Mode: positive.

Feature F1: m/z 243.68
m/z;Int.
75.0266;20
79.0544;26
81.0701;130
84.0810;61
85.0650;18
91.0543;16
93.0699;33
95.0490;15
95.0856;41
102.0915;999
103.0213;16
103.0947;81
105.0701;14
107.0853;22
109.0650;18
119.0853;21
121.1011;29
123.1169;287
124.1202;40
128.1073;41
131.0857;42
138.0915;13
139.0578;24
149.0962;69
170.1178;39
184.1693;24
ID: No confident match or formula. Eluted at 2.7 min.

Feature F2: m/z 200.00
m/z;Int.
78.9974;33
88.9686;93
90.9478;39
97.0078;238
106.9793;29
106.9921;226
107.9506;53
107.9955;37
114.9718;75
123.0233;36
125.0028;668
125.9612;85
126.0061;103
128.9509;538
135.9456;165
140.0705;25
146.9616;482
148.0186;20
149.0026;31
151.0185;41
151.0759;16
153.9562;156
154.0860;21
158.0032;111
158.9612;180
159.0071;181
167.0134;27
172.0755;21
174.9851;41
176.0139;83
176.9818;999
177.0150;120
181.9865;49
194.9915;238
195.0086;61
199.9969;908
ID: Reads as inorganic or metal-containing ion. Estimated probability 0.80. Eluted at 3.1 min.

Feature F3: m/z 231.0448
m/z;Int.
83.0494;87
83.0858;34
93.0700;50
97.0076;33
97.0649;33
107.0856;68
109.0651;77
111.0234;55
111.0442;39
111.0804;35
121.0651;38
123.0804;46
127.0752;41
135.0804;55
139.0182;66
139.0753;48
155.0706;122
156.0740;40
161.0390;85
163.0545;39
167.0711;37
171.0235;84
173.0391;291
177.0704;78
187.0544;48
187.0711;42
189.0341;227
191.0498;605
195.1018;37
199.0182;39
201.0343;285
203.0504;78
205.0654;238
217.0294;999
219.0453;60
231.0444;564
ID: By mass alone: 155.0706 C8H11O3+, 109.0651 C7H9O+, 83.0494 C5H7O+. Eluted at 3.9 min.

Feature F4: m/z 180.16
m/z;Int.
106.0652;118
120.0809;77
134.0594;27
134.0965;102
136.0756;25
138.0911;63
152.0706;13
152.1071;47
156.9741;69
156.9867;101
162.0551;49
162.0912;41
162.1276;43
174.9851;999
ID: No confident match or formula. Eluted at 2.2 min.

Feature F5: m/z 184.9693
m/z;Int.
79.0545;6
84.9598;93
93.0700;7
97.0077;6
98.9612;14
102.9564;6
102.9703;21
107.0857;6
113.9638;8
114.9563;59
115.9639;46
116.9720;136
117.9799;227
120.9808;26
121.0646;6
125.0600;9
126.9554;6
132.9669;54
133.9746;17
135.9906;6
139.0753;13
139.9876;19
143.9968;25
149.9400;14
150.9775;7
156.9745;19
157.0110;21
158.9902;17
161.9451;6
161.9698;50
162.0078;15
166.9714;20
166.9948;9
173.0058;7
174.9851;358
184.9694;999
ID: Reads as inorganic or metal-containing ion. Estimated probability 0.80. Eluted at 0.8 min.

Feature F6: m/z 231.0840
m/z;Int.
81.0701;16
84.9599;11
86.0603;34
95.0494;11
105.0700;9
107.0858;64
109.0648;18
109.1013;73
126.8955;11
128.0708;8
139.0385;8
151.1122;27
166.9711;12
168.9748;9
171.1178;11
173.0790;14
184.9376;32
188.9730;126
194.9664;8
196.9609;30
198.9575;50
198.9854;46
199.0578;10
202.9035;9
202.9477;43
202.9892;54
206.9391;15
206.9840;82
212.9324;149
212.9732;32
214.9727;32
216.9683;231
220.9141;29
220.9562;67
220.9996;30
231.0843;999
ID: By mass alone: 107.0858 C8H11+, 86.0603 C4H8NO+, 81.0701 C6H9+. Eluted at 0.7 min.

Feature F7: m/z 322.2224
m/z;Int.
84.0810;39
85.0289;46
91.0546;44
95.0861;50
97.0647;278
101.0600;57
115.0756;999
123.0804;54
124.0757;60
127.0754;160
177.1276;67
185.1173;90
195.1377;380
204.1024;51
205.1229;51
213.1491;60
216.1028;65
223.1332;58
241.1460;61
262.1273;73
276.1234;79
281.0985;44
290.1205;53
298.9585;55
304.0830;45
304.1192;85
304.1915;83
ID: By mass alone: 115.0756 C6H11O2+, 101.0600 C5H9O2+, 97.0647 C6H9O+. Eluted at 3.1 min.

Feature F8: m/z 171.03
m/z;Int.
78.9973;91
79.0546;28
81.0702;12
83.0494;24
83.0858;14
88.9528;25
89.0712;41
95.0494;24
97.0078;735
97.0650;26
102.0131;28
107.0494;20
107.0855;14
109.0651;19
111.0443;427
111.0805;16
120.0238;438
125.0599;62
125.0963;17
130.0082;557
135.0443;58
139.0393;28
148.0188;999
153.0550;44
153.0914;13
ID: By mass alone: 111.0443 C6H7O2+. Eluted at 3.0 min.

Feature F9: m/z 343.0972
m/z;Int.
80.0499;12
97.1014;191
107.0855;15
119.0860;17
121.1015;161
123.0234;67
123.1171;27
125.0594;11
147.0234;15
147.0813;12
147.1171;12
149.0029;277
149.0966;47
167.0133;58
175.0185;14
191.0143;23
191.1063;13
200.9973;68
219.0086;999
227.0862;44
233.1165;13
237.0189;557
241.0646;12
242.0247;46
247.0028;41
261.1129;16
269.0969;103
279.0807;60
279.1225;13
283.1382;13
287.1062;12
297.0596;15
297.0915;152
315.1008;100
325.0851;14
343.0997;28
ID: By mass alone: 121.1015 C9H13+, 97.1014 C7H13+. Eluted at 3.9 min.

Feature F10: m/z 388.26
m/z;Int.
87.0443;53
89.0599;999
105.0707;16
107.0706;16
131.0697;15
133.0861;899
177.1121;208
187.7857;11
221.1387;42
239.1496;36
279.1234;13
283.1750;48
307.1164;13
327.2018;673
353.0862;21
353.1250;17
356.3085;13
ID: By mass alone: 133.0861 C6H13O3+, 89.0599 C4H9O2+, 87.0443 C4H7O2+. Possible markers: 133.0861 (polyethylene glycol unit), 89.0599 (polyethylene glycol unit). Eluted at 3.2 min.

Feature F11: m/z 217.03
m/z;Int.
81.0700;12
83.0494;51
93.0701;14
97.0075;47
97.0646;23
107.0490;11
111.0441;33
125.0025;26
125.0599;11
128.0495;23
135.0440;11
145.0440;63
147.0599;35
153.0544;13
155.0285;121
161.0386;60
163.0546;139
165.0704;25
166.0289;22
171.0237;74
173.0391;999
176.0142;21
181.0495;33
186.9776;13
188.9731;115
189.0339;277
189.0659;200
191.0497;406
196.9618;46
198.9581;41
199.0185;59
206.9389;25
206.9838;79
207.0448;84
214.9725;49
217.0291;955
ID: No annotation. Eluted at 2.2 min.

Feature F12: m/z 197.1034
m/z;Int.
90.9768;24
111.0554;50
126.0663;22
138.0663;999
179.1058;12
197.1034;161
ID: By mass alone: 138.0663 C6H8N3O+. Eluted at 0.7 min.

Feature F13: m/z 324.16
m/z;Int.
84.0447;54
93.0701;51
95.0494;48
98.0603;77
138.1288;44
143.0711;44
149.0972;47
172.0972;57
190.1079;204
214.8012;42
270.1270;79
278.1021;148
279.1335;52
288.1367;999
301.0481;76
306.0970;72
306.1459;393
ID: By mass alone: 172.0972 C8H14NO3+, 98.0603 C5H8NO+, 93.0701 C7H9+, 84.0447 C4H6NO+. Eluted at 3.0 min.

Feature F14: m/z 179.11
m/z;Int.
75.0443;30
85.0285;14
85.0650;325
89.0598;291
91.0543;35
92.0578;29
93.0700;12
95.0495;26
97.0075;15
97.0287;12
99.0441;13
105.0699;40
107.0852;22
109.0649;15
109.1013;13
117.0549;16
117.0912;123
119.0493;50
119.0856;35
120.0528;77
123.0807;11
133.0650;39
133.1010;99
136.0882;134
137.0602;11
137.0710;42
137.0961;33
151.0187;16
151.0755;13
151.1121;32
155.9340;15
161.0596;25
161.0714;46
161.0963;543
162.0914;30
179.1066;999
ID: By mass alone: 117.0912 C6H13O2+, 89.0598 C4H9O2+, 75.0443 C3H7O2+. Possible markers: 89.0598 (polyethylene glycol unit). Eluted at 0.7 min.

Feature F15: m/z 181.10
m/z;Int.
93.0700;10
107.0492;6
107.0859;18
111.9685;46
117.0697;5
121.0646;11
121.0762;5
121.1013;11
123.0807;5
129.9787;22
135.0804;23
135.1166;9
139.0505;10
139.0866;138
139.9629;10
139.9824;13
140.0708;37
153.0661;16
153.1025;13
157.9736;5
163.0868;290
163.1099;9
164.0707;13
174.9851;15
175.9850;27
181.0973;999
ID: By mass alone: 107.0859 C8H11+. Eluted at 1.1 min.

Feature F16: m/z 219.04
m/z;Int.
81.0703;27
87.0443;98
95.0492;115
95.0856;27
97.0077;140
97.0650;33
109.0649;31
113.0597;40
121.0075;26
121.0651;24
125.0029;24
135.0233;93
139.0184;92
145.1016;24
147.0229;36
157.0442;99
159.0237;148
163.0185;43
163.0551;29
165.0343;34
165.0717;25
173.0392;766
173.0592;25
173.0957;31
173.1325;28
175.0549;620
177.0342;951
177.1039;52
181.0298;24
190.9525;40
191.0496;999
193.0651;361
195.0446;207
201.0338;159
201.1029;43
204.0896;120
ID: By mass alone: 95.0492 C6H7O+, 87.0443 C4H7O2+. Eluted at 2.4 min.

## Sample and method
Acquired on: Q-Exactive
Run type: medium control
Extract: filtered (DOM)
Material: culture dissolved organic matter
Project: Pseudonitzschia Metabolomes
Keywords: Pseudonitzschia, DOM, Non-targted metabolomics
